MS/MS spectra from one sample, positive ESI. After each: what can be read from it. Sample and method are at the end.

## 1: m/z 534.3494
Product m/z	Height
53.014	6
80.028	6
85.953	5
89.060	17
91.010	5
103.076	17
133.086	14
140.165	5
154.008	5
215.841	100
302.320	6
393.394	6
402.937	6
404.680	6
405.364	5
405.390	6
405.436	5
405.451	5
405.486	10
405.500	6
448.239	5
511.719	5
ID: Tentative composition C23H52NO12+. Some main peaks are unassigned, so the spectrum may be mixed. It comes off at 9.5 min.

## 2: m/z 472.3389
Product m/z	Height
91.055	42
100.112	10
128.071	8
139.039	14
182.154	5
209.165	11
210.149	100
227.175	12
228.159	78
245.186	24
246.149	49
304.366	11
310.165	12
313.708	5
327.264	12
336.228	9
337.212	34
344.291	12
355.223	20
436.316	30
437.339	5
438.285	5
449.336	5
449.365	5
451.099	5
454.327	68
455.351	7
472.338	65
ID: Tentative composition C24H46N3O6+. Estimated probability 0.80. It comes off at 9.5 min.
Peaks: 91.055: C7H7+; 100.112: C6H14N+; 128.071: C6H10NO2+; 139.039: C7H7O3+; 182.154: C11H20NO+; 209.165: C12H21N2O+; 210.149: C12H20NO2+; 227.175: C12H23N2O2+; 228.159: C12H22NO3+; 245.186: C12H25N2O3+; 246.149: C15H20NO2+; 327.264: C18H35N2O3+; 344.291: C18H38N3O3+; 355.223: C18H31N2O5+; 436.316: C24H42N3O4+; 454.327: C24H44N3O5+; 472.338: C24H46N3O6+ precursor

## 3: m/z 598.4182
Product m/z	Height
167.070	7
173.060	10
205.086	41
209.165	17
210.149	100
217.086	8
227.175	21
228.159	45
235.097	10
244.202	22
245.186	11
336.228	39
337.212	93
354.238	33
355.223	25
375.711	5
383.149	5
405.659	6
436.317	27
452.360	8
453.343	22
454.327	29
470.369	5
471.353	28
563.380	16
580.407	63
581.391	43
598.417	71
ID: Likely formula C30H55N5O7 ([M+H]+, ion C30H56N5O7+). Estimated probability 0.87. It comes off at 9.5 min.
Peaks: 167.070: C9H11O3+; 173.060: C11H9O2+; 205.086: C12H13O3+; 209.165: C12H21N2O+; 210.149: C12H20NO2+; 217.086: C13H13O3+; 227.175: C12H23N2O2+; 228.159: C12H22NO3+; 235.097: C13H15O4+; 244.202: C12H26N3O2+; 245.186: C12H25N2O3+; 336.228: C18H30N3O3+; 337.212: C18H29N2O4+; 354.238: C18H32N3O4+; 355.223: C18H31N2O5+; 436.317: C24H42N3O4+; 452.360: C24H46N5O3+; 453.343: C24H45N4O4+; 454.327: C24H44N3O5+; 470.369: C24H48N5O4+; 471.353: C24H47N4O5+; 563.380: C30H51N4O6+; 580.407: C30H54N5O6+; 581.391: C30H53N4O7+; 598.417: C30H56N5O7+ precursor

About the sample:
Organism or sample type: Euploea core
Instrument: Q Exactive
Study design: Untargeted metabolomics of a gut segment (midgut, MG1) from the butterfly Euploea core.
Study: Euploeacore ECMG1gutsegment untargeted mzxml
